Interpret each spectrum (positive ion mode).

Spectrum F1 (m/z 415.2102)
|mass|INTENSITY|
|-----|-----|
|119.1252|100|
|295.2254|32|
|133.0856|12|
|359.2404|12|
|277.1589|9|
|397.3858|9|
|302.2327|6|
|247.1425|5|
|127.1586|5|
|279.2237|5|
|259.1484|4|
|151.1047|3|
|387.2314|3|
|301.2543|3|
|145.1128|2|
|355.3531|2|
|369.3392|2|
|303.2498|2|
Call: Ion formula probably C22H32NaO6+. A better scan would help confirm this. Some main peaks are unassigned, so the spectrum may be mixed. RT = 11.6 min

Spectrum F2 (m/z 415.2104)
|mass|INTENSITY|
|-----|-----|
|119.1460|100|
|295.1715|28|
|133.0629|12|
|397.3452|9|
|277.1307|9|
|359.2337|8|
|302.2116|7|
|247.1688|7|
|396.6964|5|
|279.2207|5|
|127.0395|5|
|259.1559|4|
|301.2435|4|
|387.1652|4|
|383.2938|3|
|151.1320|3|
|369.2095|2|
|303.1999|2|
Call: Ion formula probably C24H31O6+. A better scan would help confirm this. Some main peaks are unassigned, so the spectrum may be mixed. RT = 11.6 min

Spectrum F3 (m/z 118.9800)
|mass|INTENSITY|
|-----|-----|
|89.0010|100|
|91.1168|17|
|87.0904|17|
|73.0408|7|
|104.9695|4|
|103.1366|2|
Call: Reads as inorganic or metal-containing ion. A better scan would help confirm this. Confidence 0.78. RT = 11.6 min

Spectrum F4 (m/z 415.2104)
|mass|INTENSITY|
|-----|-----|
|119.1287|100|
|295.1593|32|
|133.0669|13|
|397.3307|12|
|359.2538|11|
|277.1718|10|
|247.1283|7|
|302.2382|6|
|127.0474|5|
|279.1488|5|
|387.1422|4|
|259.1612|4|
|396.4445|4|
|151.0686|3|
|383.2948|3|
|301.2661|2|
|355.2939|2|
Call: Ion formula probably C24H31O6+. A better scan would help confirm this. Some main peaks are unassigned, so the spectrum may be mixed. RT = 11.6 min

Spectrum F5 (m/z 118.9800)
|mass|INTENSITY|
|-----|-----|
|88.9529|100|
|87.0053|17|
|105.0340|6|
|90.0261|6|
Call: Reads as inorganic or metal-containing ion. A better scan would help confirm this. Confidence 0.78. RT = 11.6 min

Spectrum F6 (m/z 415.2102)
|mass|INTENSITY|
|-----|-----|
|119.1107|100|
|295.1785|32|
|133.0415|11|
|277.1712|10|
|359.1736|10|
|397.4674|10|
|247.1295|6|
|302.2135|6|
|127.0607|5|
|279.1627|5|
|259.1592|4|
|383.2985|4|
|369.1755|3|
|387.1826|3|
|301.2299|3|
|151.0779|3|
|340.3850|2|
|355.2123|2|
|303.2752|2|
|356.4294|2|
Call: Ion formula probably C24H31O6+. A better scan would help confirm this. Some main peaks are unassigned, so the spectrum may be mixed. RT = 11.6 min

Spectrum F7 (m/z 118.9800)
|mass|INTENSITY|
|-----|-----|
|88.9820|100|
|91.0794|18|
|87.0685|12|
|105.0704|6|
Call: Reads as inorganic or metal-containing ion. A better scan would help confirm this. Confidence 0.78. RT = 11.6 min

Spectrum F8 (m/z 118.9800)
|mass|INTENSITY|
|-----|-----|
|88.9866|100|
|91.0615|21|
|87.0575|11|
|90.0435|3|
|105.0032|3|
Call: Reads as inorganic or metal-containing ion. A better scan would help confirm this. Confidence 0.78. RT = 11.6 min

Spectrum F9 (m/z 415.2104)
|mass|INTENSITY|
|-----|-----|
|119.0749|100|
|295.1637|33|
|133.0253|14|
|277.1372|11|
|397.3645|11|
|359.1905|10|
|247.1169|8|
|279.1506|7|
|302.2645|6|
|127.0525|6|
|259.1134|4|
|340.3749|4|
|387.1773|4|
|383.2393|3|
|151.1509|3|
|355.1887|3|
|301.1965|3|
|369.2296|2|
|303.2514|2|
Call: Ion formula probably C24H31O6+. A better scan would help confirm this. Some main peaks are unassigned, so the spectrum may be mixed. RT = 11.6 min

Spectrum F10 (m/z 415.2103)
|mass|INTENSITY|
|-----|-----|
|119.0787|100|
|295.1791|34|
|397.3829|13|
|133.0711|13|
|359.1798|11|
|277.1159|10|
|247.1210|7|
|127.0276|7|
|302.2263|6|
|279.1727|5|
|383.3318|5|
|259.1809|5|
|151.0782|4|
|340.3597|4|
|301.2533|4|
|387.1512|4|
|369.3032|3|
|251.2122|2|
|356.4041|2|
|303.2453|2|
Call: Ion formula probably C24H31O6+. A better scan would help confirm this. Some main peaks are unassigned, so the spectrum may be mixed. RT = 11.6 min

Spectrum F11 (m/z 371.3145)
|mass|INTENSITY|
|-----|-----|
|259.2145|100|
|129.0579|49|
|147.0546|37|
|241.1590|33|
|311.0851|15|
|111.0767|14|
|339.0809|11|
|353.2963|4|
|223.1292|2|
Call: Ion formula probably C22H43O4+. A better scan would help confirm this. Some main peaks are unassigned, so the spectrum may be mixed. RT = 11.6 min

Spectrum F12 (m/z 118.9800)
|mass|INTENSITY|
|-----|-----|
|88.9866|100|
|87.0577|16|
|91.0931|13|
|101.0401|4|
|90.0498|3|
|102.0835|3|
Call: Reads as inorganic or metal-containing ion. Confidence 0.80. RT = 11.6 min

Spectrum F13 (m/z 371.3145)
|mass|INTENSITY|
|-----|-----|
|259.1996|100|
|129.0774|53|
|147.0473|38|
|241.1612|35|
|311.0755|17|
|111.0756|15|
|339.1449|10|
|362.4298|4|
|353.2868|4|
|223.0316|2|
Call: Ion formula probably C22H43O4+. A better scan would help confirm this. Some main peaks are unassigned, so the spectrum may be mixed. RT = 11.7 min

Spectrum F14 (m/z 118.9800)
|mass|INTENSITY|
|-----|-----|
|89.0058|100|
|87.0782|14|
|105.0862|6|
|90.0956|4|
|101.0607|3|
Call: Reads as inorganic or metal-containing ion. A better scan would help confirm this. Confidence 0.78. RT = 11.7 min

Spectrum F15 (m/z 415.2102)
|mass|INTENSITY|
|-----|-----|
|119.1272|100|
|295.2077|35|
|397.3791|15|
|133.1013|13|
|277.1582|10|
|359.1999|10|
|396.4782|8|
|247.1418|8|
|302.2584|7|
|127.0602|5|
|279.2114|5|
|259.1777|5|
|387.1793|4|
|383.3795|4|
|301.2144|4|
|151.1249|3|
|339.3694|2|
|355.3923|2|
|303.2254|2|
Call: Ion formula probably C24H31O6+. A better scan would help confirm this. Some main peaks are unassigned, so the spectrum may be mixed. RT = 11.7 min

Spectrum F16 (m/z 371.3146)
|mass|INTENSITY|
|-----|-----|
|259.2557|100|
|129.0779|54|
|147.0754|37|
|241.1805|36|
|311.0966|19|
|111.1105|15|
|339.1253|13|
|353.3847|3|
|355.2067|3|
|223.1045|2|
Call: Ion formula probably C22H43O4+. A better scan would help confirm this. Some main peaks are unassigned, so the spectrum may be mixed. RT = 11.7 min

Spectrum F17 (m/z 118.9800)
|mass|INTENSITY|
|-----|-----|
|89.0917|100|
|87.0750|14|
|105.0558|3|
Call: Reads as inorganic or metal-containing ion. A better scan would help confirm this. Confidence 0.78. RT = 11.7 min

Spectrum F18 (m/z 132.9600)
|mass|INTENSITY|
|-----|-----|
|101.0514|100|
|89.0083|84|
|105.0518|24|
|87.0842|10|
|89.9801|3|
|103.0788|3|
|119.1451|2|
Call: Reads as inorganic or metal-containing ion. A better scan would help confirm this. Confidence 0.78. RT = 11.7 min

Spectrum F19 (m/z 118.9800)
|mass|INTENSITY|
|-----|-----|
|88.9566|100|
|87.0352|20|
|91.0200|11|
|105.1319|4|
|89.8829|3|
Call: Reads as inorganic or metal-containing ion. A better scan would help confirm this. Confidence 0.78. RT = 11.7 min

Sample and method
Sample origin: Homo sapiens
MS platform: LTQ Orbitrap Velos (Thermo Scientific)
Material: maternal plasma
Study: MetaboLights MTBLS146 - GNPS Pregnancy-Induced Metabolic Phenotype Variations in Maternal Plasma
